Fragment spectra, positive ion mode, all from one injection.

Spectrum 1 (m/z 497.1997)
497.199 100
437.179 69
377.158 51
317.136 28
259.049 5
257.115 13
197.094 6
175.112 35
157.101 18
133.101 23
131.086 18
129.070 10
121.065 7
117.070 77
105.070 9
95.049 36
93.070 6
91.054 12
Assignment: Likely formula C22H34O11 ([M+Na]+, ion C22H34NaO11+). RT 233 s.
Peak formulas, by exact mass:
91.054 C7H7+
93.070 C7H9+
95.049 C6H7O+
105.070 C8H9+
117.070 C9H9+
121.065 C8H9O+
129.070 C10H9+
131.086 C10H11+
133.101 C10H13+
157.101 C12H13+
175.112 C12H15O+
197.094 C12H14NaO+
257.115 C14H18NaO3+
317.136 C16H22NaO5+
377.158 C18H26NaO7+
437.179 C20H30NaO9+
497.199 C22H34NaO11+ precursor

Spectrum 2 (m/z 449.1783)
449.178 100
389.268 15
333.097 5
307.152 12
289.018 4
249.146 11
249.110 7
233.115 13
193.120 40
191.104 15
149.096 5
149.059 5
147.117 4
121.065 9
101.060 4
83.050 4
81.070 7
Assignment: Tentative composition C21H30NaO9+. This scan alone may not settle the call. RT 242 s.
Peak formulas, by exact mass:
81.070 C6H9+
83.050 C5H7O+
101.060 C5H9O2+
121.065 C8H9O+
147.117 C11H15+
149.096 C10H13O+
191.104 C10H16NaO2+
193.120 C10H18NaO2+
233.115 C12H18NaO3+
249.110 C12H18NaO4+
249.146 C13H22NaO3+
307.152 C15H24NaO5+
449.178 C21H30NaO9+ precursor

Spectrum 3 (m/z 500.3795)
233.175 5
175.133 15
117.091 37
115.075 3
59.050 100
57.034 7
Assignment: [M+NH4]+ of C24H50O9, probably PPG (8), CC(O)COC(C)COC(C)COC(C)COC(C)COC(C)COC(C)COC(C)CO. Class: Organooxygen compounds. RT 239 s.
Peak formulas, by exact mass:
57.034 C3H5O+
59.050 C3H7O+
117.091 C6H13O2+
175.133 C9H19O3+
233.175 C12H25O4+
Possible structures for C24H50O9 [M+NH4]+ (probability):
PPG (8), CC(O)COC(C)COC(C)COC(C)COC(C)COC(C)COC(C)COC(C)CO (0.72)
CC(O)COC(C)COC(C)COC(C)COCC(C)OCC(C)OCC(C)OCC(C)O (0.06)
something else (0.22)

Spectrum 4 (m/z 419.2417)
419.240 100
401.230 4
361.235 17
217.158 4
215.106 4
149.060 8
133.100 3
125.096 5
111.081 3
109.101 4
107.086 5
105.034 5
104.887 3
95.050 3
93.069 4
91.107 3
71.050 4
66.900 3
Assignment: Tentative composition C22H36NaO6+. This scan alone may not settle the call. RT 250 s.
Peak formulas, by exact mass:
71.050 C4H7O+
93.069 C7H9+
95.050 C6H7O+
105.034 C7H5O+
107.086 C8H11+
109.101 C8H13+
111.081 C7H11O+
125.096 C8H13O+
133.100 C10H13+
149.060 C9H9O2+
215.106 C14H15O2+
217.158 C15H21O+
361.235 C20H34NaO4+
401.230 C22H34NaO5+
419.240 C22H36NaO6+ precursor

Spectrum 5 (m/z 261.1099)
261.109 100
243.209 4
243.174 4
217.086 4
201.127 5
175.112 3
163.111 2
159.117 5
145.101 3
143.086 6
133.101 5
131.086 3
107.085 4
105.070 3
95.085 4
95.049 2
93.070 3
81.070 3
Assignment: Likely formula C13H18O4 ([M+Na]+, ion C13H18NaO4+). This scan alone may not settle the call. RT 249 s.
Peak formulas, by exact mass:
81.070 C6H9+
93.070 C7H9+
95.049 C6H7O+
95.085 C7H11+
105.070 C8H9+
107.085 C8H11+
131.086 C10H11+
133.101 C10H13+
143.086 C11H11+
145.101 C11H13+
159.117 C12H15+
163.111 C11H15O+
175.112 C12H15O+
261.109 C13H18NaO4+ precursor

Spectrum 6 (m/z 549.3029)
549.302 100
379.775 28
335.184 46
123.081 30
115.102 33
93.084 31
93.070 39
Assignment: Tentative composition C28H46NaO9+. This scan alone may not settle the call. RT 234 s.
Peak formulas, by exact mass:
93.070 C7H9+
123.081 C8H11O+
335.184 C17H28NaO5+
549.302 C28H46NaO9+ precursor

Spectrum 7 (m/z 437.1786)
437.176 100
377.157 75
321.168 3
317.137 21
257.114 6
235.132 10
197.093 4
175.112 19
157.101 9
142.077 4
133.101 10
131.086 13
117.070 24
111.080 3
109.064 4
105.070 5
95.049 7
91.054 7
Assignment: Neutral losses: C2H4O2 to 377.157. Fragments with one fitting formula: 157.101 C12H13+, 133.101 C10H13+, 131.086 C10H11+, 117.070 C9H9+, 105.070 C8H9+, 95.049 C6H7O+, 91.054 C7H7+. No confident formula. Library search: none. RT 232 s.

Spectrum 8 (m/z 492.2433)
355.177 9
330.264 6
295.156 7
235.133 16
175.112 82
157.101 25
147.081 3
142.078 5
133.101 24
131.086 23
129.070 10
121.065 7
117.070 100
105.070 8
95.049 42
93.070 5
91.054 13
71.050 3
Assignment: Likely formula C22H34O11 ([M+NH4]+, ion C22H38NO11+). RT 232 s.
Peak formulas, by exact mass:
91.054 C7H7+
93.070 C7H9+
95.049 C6H7O+
105.070 C8H9+
117.070 C9H9+
121.065 C8H9O+
129.070 C10H9+
131.086 C10H11+
133.101 C10H13+
157.101 C12H13+
175.112 C12H15O+
235.133 C14H19O3+
330.264 C18H36NO4+
355.177 C18H27O7+

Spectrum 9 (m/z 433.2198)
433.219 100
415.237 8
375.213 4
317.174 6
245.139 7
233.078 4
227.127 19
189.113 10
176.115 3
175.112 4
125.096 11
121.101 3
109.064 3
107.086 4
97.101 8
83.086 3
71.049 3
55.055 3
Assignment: Likely Forskolin, C=CC1(C)CC(=O)C2(O)C(C)(O1)C(OC(C)=O)C(O)C1C(C)(C)CCC(O)C12C or a close isomer (C22H34O7, [M+Na]+). This scan alone may not settle the call. RT 240 s.
Peak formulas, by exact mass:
55.055 C4H7+
71.049 C4H7O+
83.086 C6H11+
97.101 C7H13+
107.086 C8H11+
109.064 C7H9O+
121.101 C9H13+
125.096 C8H13O+
175.112 C12H15O+
189.113 C9H17O4+
227.127 C12H19O4+
233.078 C11H14NaO4+
245.139 C12H21O5+
317.174 C17H26NaO4+
375.213 C20H32NaO5+
433.219 C22H34NaO7+ precursor
Possible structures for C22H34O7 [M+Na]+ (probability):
Forskolin, C=CC1(C)CC(=O)C2(O)C(C)(O1)C(OC(C)=O)C(O)C1C(C)(C)CCC(O)C12C (0.43)
Botcinin K, CCCCCC=CC(=O)OC1C(C)C2OC(=O)C(C)C(O)C2(C)OC1(C)C(C)=O (0.11)
CCCC1C(=O)C2CCC3(C)CC(C)C(O3)C(O)C(O)C(C)C(=O)CC1OC2=O (0.07)
nigakihemiacetal A, COC1=CC(C)C2CC3OC(O)CC4C(C)(O)C(OC)C(O)C(C2(C)C1=O)C34C (0.04)
something else (0.35)

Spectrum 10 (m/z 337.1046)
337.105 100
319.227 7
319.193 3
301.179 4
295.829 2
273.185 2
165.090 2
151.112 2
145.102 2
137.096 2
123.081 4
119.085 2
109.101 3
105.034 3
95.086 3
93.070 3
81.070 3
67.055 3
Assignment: Tentative composition C18H18NaO5+. RT 252 s.
Peak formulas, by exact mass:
67.055 C5H7+
81.070 C6H9+
93.070 C7H9+
95.086 C7H11+
105.034 C7H5O+
109.101 C8H13+
119.085 C9H11+
123.081 C8H11O+
137.096 C9H13O+
145.102 C11H13+
151.112 C10H15O+
337.105 C18H18NaO5+ precursor

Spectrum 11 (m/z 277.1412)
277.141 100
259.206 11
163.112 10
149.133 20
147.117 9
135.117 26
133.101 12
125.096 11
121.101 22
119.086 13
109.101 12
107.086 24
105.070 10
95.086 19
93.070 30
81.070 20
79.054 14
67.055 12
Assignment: Likely formula C14H22O4 ([M+Na]+, ion C14H22NaO4+). RT 247 s.
Peak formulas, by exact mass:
67.055 C5H7+
79.054 C6H7+
81.070 C6H9+
93.070 C7H9+
95.086 C7H11+
105.070 C8H9+
107.086 C8H11+
109.101 C8H13+
119.086 C9H11+
121.101 C9H13+
125.096 C8H13O+
133.101 C10H13+
135.117 C10H15+
147.117 C11H15+
149.133 C11H17+
163.112 C11H15O+
277.141 C14H22NaO4+ precursor

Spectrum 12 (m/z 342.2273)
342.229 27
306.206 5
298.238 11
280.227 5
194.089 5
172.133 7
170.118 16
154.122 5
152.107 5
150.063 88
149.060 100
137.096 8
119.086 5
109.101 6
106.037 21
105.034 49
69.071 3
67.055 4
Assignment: Ion formula C18H32NO5+; adduct and structure open. This scan alone may not settle the call. RT 251 s.
Peak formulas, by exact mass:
67.055 C5H7+
105.034 C7H5O+
109.101 C8H13+
119.086 C9H11+
137.096 C9H13O+
149.060 C9H9O2+
152.107 C9H14NO+
154.122 C9H16NO+
170.118 C9H16NO2+
172.133 C9H18NO2+
280.227 C17H30NO2+
298.238 C17H32NO3+
306.206 C18H28NO3+
342.229 C18H32NO5+ precursor

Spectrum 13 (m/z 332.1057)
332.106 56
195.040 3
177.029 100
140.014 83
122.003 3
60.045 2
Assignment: Tentative composition C12H24NNaO4PS+. RT 247 s.
Peak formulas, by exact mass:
177.029 C4H11NaO4P+
332.106 C12H24NNaO4PS+ precursor

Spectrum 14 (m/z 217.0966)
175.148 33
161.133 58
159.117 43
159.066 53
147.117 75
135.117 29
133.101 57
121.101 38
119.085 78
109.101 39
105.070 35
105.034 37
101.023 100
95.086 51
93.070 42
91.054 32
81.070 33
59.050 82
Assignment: Fragments with one fitting formula: 133.101 C10H13+, 121.101 C9H13+, 119.085 C9H11+, 109.101 C8H13+, 105.070 C8H9+, 95.086 C7H11+, 93.070 C7H9+, 91.054 C7H7+, 81.070 C6H9+, 59.050 C3H7O+. Often a marker: 91.054 (benzyl or tropylium); isomers are possible. No confident formula. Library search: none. RT 246 s.

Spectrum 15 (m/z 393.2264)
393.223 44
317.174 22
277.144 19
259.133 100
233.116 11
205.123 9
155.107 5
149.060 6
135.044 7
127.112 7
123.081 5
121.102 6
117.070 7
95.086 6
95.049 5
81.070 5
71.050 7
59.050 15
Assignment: Fragments with one fitting formula: 155.107 C9H15O2+, 127.112 C8H15O+, 123.081 C8H11O+, 121.102 C9H13+, 117.070 C9H9+, 95.086 C7H11+, 81.070 C6H9+, 71.050 C4H7O+, 59.050 C3H7O+. Formula candidates: C22H33O6+ 0.40. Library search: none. RT 241 s.

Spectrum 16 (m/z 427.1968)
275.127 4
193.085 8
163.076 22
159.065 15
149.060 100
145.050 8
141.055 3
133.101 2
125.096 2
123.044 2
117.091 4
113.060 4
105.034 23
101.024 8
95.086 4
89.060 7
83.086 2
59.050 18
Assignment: Tentative composition C21H31O9+. This ion alone may not settle the call. RT 248 s.
Peak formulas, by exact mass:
59.050 C3H7O+
89.060 C4H9O2+
101.024 C4H5O3+
105.034 C7H5O+
113.060 C6H9O2+
117.091 C6H13O2+
145.050 C6H9O4+
149.060 C9H9O2+
159.065 C7H11O4+
163.076 C10H11O2+
193.085 C11H13O3+

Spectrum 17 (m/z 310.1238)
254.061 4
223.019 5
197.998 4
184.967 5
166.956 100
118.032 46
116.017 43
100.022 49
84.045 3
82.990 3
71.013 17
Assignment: Tentative composition C12H25NO4PS+. RT 248 s.
Peak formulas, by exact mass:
100.022 C4H6NS+
116.017 C4H6NOS+
118.032 C4H8NOS+
166.956 C3H4O4PS+
223.019 C7H12O4PS+
Possible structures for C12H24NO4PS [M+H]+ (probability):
CCCCOP(=O)(OCCCC)SC=CC(=O)NC (in silico) (0.13)
something else (0.87)

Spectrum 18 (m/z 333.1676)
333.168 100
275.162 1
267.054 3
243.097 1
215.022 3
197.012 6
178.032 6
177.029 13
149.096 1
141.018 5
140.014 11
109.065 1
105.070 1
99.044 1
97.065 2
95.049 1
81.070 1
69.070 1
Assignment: Tentative composition C17H26NaO5+. This scan alone may not settle the call. RT 245 s.

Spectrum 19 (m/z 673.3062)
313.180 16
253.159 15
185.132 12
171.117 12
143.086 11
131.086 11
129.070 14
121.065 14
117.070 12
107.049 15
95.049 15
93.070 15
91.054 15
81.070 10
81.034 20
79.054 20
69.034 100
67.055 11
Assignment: Formula candidates: C32H49O15+ 0.80. The first would be C32H48O15 as [M+H]+. Under C32H49O15+: assigned ions: 313.180 C20H25O3+, 253.159 C18H21O+, 185.132 C14H17+, 171.117 C13H15+, 143.086 C11H11+, 131.086 C10H11+, 129.070 C10H9+, 121.065 C8H9O+, 117.070 C9H9+, 107.049 C7H7O+, 95.049 C6H7O+, 93.070 C7H9+, 91.054 C7H7+, 81.070 C6H9+, 81.034 C5H5O+, 79.054 C6H7+, 69.034 C4H5O+, 67.055 C5H7+. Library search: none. RT 235 s.

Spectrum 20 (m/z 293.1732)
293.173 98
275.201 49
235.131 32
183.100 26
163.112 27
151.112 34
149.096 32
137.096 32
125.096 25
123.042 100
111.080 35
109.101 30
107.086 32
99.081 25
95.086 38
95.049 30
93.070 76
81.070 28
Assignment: Tentative composition C15H26NaO4+. This scan alone may not settle the call. RT 239 s.
Peak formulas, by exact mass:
81.070 C6H9+
93.070 C7H9+
95.049 C6H7O+
95.086 C7H11+
99.081 C6H11O+
107.086 C8H11+
109.101 C8H13+
111.080 C7H11O+
123.042 C5H8NaO2+
125.096 C8H13O+
137.096 C9H13O+
149.096 C10H13O+
151.112 C10H15O+
163.112 C11H15O+
183.100 C8H16NaO3+
235.131 C12H20NaO3+
293.173 C15H26NaO4+ precursor

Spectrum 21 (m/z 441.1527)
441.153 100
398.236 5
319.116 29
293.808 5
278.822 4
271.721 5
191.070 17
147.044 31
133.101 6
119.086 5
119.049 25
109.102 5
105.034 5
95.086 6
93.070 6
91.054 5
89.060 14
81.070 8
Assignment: Likely formula C22H26O8 ([M+Na]+, ion C22H26NaO8+). RT 233 s.
Peak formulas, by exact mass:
81.070 C6H9+
89.060 C4H9O2+
91.054 C7H7+
93.070 C7H9+
95.086 C7H11+
105.034 C7H5O+
109.102 C8H13+
119.049 C8H7O+
119.086 C9H11+
133.101 C10H13+
147.044 C9H7O2+
191.070 C11H11O3+
319.116 C15H20NaO6+
441.153 C22H26NaO8+ precursor

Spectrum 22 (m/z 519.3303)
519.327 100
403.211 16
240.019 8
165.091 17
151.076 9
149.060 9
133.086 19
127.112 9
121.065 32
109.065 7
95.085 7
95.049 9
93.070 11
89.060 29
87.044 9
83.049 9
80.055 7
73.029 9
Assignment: Fragments with one fitting formula: 151.076 C9H11O2+, 133.086 C6H13O3+, 127.112 C8H15O+, 121.065 C8H9O+, 109.065 C7H9O+, 95.085 C7H11+, 95.049 C6H7O+, 93.070 C7H9+, 89.060 C4H9O2+, 87.044 C4H7O2+, 83.049 C5H7O+, 73.029 C3H5O2+. Often a marker: 133.086 (polyethylene glycol unit), 89.060 (polyethylene glycol unit); isomers are possible. No confident formula. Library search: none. RT 238 s.

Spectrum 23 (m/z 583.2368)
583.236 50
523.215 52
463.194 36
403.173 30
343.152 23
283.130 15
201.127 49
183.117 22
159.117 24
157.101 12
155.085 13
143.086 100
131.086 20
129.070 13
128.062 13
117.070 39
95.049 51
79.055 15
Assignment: Tentative composition C26H40NaO13+. RT 244 s.
Peak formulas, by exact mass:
79.055 C6H7+
95.049 C6H7O+
117.070 C9H9+
128.062 C10H8+•
129.070 C10H9+
131.086 C10H11+
143.086 C11H11+
155.085 C12H11+
157.101 C12H13+
159.117 C12H15+
183.117 C14H15+
201.127 C14H17O+
283.130 C16H20NaO3+
343.152 C18H24NaO5+
403.173 C20H28NaO7+
463.194 C22H32NaO9+
523.215 C24H36NaO11+
583.236 C26H40NaO13+ precursor

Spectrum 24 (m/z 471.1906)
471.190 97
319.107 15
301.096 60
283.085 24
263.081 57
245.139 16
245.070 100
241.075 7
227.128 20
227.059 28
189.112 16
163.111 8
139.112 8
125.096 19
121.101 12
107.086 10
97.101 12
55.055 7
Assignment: Fragments with one fitting formula: 139.112 C9H15O+, 125.096 C8H13O+, 121.101 C9H13+, 107.086 C8H11+, 97.101 C7H13+, 55.055 C4H7+. Formula candidates: C20H31N4O7S+ 0.14. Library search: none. RT 239 s.

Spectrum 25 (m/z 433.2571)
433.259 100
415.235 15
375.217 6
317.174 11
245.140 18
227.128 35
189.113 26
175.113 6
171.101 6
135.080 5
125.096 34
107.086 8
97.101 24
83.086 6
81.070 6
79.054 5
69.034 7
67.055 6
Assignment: Tentative composition C23H38NaO6+. This scan alone may not settle the call. RT 238 s.
Peak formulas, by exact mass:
67.055 C5H7+
69.034 C4H5O+
79.054 C6H7+
81.070 C6H9+
83.086 C6H11+
97.101 C7H13+
107.086 C8H11+
125.096 C8H13O+
135.080 C9H11O+
171.101 C9H15O3+
175.113 C12H15O+
189.113 C9H17O4+
227.128 C12H19O4+
317.174 C17H26NaO4+
433.259 C23H38NaO6+ precursor

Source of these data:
Source: Homo sapiens
Instrument: Q Exactive
This injection: treatment: bacteriophage therapy with antibiotics; extract: ethanol-water (1:1); method: C18 reverse phase, positive ESI, Q Exactive; material: skin swab; clinical group: Staphylococcus aureus device infection; time: day 18
Data set: Bacteriophage
Repository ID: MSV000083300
